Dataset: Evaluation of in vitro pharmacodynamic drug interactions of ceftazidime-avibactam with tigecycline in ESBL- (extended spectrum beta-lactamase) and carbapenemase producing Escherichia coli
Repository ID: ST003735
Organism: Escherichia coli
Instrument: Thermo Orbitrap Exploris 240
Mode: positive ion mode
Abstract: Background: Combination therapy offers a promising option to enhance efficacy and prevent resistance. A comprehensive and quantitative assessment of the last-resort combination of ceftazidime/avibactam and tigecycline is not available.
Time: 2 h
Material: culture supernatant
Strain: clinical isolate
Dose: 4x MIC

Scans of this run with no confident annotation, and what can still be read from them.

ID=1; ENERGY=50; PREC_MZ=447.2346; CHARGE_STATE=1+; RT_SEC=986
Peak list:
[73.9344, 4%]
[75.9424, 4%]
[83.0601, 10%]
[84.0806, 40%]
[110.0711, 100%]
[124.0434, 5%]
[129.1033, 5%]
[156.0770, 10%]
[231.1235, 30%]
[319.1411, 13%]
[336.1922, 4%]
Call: Likely NCCCCC(N)C(=O)NC(Cc1cnc[nH]1)C(=O)NC(Cc1ccc(O)cc1)C(=O)O or a close isomer (C21H30N6O5, [M+H]+). Likely class: Polypeptides. Confidence 0.73.
Candidates for C21H30N6O5 [M+H]+, with the chance of each: NCCCCC(N)C(=O)NC(Cc1cnc[nH]1)C(=O)NC(Cc1ccc(O)cc1)C(=O)O 0.73; other 0.27

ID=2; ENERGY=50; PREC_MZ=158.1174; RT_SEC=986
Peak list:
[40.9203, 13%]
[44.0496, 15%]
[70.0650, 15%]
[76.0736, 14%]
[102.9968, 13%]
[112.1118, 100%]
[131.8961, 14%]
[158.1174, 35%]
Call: Ion C8H16NO2+, likely [M+H]+ of C8H15NO2; structure open. Likely class: Carboxylic acids and derivatives. Confidence 0.73.
Candidates for C8H15NO2 [M+H]+, with the chance of each: azocane-2-carboxylic acid, O=C(O)C1CCCCCCN1 0.16; 3-ethyl-4-methylpyrrolidine-2-carboxylic acid, CCC1C(C)CNC1C(=O)O 0.04; other 0.80

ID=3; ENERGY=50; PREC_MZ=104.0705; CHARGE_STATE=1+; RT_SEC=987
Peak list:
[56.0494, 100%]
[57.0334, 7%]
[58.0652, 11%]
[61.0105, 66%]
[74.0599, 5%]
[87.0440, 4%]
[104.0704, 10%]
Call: Ion C4H10NO2+, likely [M+H]+ of C4H9NO2; structure open. Confidence 0.86.
Candidates for C4H9NO2 [M+H]+, with the chance of each: (3-aminooxetan-3-yl)methanol, NC1(CO)COC1 0.11; other 0.89

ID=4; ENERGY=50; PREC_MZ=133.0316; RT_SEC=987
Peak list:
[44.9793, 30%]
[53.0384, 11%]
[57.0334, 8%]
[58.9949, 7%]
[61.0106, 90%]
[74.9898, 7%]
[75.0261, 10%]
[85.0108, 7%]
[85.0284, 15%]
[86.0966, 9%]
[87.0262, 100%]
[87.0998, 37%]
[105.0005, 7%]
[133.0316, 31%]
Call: Ion C5H9O2S+, likely [M+H]+ of C5H8O2S; structure open. Confidence 0.73. The spectrum may be mixed.
Candidates for C5H8O2S [M+H]+, with the chance of each: 3-methylsulfanyloxolan-2-one, CSC1CCOC1=O 0.19; other 0.81

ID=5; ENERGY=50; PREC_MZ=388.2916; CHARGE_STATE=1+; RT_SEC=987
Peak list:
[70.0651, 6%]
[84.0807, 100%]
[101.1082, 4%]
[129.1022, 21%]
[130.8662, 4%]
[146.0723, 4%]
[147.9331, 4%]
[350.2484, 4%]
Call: Ion C18H38N5O4+, likely [M+H]+ of C18H37N5O4; structure open. Confidence 0.95.
Candidates for C18H37N5O4 [M+H]+, with the chance of each: lysylleucyllysine, CC(C)CC(NC(=O)C(N)CCCCN)C(=O)NC(CCCCN)C(=O)O 0.13; leucyllysyllysine, CC(C)CC(N)C(=O)NC(CCCCN)C(=O)NC(CCCCN)C(=O)O 0.04; lysylisoleucyllysine, CCC(C)C(NC(=O)C(N)CCCCN)C(=O)NC(CCCCN)C(=O)O 0.04; other 0.79

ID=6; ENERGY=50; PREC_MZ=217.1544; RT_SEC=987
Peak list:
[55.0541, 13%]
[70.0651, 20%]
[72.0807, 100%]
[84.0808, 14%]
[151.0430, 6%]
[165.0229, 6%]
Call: Ion C10H21N2O3+, likely [M+H]+ of C10H20N2O3; structure open. Confidence 0.87.
Candidates for C10H20N2O3 [M+H]+, with the chance of each: Valylvaline, CC(C)C(N)C(=O)NC(C(=O)O)C(C)C 0.13; other 0.87

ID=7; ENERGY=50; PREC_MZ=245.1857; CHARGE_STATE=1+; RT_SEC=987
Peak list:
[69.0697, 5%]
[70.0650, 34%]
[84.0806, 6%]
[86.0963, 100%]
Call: Tentatively H-Leu-Ile-OH, CCC(C)C(NC(=O)C(N)CC(C)C)C(=O)O or a related isomer (C12H24N2O3, [M+H]+). Likely class: Carboxylic acids and derivatives. Confidence 0.57.

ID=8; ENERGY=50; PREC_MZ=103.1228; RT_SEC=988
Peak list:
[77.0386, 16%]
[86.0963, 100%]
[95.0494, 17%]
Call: Likely Cadaverine, NCCCCCN (C5H14N2, [M+H]+). Likely class: Organonitrogen compounds. Confidence 0.84.
Candidates for C5H14N2 [M+H]+, with the chance of each: Cadaverine, NCCCCCN 0.84; other 0.16
